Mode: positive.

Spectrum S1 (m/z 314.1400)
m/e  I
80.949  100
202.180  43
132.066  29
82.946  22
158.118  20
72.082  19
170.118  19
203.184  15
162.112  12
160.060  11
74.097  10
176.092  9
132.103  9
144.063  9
Small ions: 132.066 C5H10NO3+, 74.097 C4H12N+, 72.082 C4H10N+. It comes off at 189 s.

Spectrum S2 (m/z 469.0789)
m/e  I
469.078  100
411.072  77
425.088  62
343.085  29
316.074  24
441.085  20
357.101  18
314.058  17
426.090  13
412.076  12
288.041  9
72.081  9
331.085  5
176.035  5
Precursor loses CO to 441.085. Small ions: 72.081 C4H10N+. It comes off at 179 s.

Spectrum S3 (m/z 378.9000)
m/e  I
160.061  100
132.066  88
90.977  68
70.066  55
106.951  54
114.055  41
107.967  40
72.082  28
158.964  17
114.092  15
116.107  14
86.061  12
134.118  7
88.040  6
Small ions: 132.066 C5H10NO3+, 114.055 C5H8NO2+, 70.066 C4H8N+. It comes off at 171 s.

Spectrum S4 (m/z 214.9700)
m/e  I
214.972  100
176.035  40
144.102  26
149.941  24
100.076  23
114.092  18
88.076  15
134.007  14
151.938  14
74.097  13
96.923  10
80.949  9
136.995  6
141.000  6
Not annotated. It comes off at 185 s.

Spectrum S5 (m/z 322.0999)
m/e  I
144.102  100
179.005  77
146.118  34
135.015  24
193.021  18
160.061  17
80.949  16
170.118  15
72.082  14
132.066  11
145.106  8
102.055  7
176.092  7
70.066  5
Small ions: 132.066 C5H10NO3+, 102.055 C4H8NO2+, 72.082 C4H10N+. It comes off at 184 s.

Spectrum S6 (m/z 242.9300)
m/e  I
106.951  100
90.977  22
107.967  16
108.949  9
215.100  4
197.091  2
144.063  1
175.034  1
Reads as inorganic or metal-containing ion. (p = 0.80). It comes off at 169 s.

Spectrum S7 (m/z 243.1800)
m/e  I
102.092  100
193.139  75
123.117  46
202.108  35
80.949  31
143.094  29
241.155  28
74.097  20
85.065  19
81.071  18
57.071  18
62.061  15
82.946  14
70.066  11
Small ions: 123.117 C9H15+, 102.092 C5H12NO+, 74.097 C4H12N+. It comes off at 191 s.

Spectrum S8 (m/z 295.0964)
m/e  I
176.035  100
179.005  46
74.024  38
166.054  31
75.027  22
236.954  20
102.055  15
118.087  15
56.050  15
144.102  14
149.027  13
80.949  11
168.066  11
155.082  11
Precursor loses C5H7NO3 to 166.054. Small ions: 118.087 C5H12NO2+, 102.055 C4H8NO2+, 74.024 C2H4NO2+. Ranked ion formulas (unconfirmed): C10H19N2O6S+ (score 0.44, explains 84%). It comes off at 183 s.

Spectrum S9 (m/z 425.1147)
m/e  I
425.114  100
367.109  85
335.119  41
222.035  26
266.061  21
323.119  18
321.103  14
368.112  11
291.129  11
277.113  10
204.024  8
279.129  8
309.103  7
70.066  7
Probably not a sample metabolite as such: iron adduct ion, FeC18H27NO7+. (p = 0.54). It comes off at 182 s.

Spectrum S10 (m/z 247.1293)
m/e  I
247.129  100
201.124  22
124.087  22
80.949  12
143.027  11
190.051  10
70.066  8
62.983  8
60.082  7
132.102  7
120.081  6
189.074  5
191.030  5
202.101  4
Precursor loses CH2O2 to 201.124. Best ion formula, uncertain: C10H19N2O5+. It comes off at 189 s.

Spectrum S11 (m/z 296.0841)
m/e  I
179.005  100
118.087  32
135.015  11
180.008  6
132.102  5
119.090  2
Small ions: 118.087 C5H12NO2+. Ranked ion formulas (unconfirmed): C17H15NO2P+ (score 0.11, explains 81%). It comes off at 178 s.

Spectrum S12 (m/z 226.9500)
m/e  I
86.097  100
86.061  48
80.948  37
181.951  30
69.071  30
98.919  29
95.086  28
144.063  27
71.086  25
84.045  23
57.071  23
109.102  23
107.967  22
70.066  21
Unassigned. It comes off at 174 s.

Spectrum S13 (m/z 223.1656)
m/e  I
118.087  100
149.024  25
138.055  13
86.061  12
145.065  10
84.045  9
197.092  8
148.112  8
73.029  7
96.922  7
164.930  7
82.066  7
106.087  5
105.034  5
Best ion formula, uncertain: C9H23N2O4+. (p = 0.63). It comes off at 178 s.

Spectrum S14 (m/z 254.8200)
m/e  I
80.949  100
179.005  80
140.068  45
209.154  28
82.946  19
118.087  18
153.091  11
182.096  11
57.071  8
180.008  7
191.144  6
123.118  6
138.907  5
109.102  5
Unassigned. It comes off at 177 s.

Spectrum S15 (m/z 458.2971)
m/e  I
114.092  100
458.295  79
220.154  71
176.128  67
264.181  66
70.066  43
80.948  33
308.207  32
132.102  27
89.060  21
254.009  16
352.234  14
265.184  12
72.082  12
Best ion formula, uncertain: C20H44NO10+. (p = 0.68). It comes off at 193 s.

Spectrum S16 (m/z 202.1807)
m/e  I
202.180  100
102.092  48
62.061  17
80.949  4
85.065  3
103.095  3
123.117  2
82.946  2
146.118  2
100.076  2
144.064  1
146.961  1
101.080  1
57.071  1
[M+H]+ of C11H23NO2, probably 4-Hydroxy-1-(2-hydroxyethyl)-2,2,6,6-tetramethylpiperidine, CC1(C)CC(O)CC(C)(C)N1CCO. (p = 0.77). It comes off at 189 s.
Possible structures for C11H23NO2 [M+H]+ (probability): 77% 4-Hydroxy-1-(2-hydroxyethyl)-2,2,6,6-tetramethylpiperidine, CC1(C)CC(O)CC(C)(C)N1CCO; 4% 1-(2-hydroxyethyl)-2,2,5,6-tetramethylpiperidin-4-ol, CC1C(O)CC(C)(C)N(CCO)C1C; 4% 1-(2-hydroxyethyl)-2,2,5,5-tetramethylpiperidin-4-ol, CC1(C)CN(CCO)C(C)(C)CC1O; 15% something else

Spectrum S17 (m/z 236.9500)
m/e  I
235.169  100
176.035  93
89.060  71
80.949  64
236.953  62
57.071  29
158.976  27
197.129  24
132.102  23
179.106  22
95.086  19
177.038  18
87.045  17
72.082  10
No annotation. It comes off at 185 s.

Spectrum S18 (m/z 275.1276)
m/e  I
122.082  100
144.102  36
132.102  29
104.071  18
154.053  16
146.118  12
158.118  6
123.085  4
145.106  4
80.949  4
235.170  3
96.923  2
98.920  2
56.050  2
Small ions: 122.082 C4H12NO3+, 104.071 C4H10NO2+. It comes off at 183 s.

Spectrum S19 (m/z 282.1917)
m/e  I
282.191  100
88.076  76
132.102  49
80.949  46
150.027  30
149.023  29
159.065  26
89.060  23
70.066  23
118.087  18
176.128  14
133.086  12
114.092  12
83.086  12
Likely formula C12H27NO6 ([M+H]+, ion C12H28NO6+). (p = 0.82). It comes off at 191 s.
Possible structures for C12H27NO6 [M+H]+ (probability): 10% NCCOCCOCCOCCOCCOCCO; 7% COCOCCN(CCOCCO)CCOCCO; 3% 2-[2-[bis[2-(2-hydroxyethoxy)ethyl]amino]ethoxy]ethanol, OCCOCCN(CCOCCO)CCOCCO; 80% something else

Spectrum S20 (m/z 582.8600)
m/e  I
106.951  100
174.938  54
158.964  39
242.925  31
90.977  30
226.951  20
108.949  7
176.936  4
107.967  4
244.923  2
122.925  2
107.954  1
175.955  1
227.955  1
Reads as inorganic or metal-containing ion. (p = 0.80). It comes off at 169 s.

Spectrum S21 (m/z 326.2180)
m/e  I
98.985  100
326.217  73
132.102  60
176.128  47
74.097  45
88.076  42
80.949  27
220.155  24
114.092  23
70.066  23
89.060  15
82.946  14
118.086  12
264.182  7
Small ions: 88.076 C4H10NO+, 74.097 C4H12N+, 70.066 C4H8N+. It comes off at 191 s.

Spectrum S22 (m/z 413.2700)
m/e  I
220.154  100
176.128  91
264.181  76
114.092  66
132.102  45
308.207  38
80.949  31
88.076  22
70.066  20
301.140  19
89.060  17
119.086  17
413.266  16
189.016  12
Small ions: 114.092 C6H12NO+, 88.076 C4H10NO+, 70.066 C4H8N+. It comes off at 193 s.

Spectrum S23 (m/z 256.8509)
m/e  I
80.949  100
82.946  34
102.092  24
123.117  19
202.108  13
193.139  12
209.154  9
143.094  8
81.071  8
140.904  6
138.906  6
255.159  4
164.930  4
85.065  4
Not annotated. It comes off at 191 s.

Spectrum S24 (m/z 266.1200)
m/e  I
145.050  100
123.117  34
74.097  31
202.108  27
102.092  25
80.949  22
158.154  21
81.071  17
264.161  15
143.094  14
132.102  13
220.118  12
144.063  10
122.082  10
Small ions: 123.117 C9H15+, 102.092 C5H12NO+, 74.097 C4H12N+. It comes off at 192 s.

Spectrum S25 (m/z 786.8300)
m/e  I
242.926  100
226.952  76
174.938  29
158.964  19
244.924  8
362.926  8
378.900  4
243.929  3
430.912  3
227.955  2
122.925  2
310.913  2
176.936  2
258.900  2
Probably not a sample metabolite as such: salt cluster ion, C11H7O18F6Na9K+. (p = 0.91). It comes off at 169 s.

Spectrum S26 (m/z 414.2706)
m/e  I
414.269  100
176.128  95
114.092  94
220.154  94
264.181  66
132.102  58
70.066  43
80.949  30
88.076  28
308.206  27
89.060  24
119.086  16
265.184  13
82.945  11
Likely formula C18H39NO9 ([M+H]+, ion C18H40NO9+). (p = 0.79). It comes off at 193 s.
Possible structures for C18H39NO9 [M+H]+ (probability): 19% OCCOCCOCCNCCOCCOCCOCCOCCOCCO; 11% OCCOCCOCCN(CCOCCOCCO)CCOCCOCCO; 3% OCCOCCOCCOCCOCCN(CCOCCO)CCOCCO (in silico); 67% something else

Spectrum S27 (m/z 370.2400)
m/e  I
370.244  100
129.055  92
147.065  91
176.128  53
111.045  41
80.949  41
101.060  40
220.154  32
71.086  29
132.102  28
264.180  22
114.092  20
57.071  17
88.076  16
Small ions: 111.045 C6H7O2+, 101.060 C5H9O2+, 71.086 C5H11+. It comes off at 191 s.

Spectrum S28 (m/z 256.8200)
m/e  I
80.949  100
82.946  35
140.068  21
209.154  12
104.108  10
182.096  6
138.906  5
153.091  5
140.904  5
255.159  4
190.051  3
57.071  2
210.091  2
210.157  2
Reads as inorganic or metal-containing ion. (p = 0.80). It comes off at 175 s.

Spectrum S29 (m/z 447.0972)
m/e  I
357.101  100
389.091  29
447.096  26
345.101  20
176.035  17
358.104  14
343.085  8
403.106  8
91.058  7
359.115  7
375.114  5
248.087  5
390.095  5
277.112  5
Ranked ion formulas (unconfirmed): C19H19N4O7S+ (score 0.32, explains 86%). It comes off at 182 s.

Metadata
Sample origin: Theonella swinhoei
Instrument: Q Exactive
Study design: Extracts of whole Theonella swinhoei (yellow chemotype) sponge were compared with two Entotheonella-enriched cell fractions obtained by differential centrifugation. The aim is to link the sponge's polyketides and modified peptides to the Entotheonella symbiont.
Strain: yellow chemotype
Dataset: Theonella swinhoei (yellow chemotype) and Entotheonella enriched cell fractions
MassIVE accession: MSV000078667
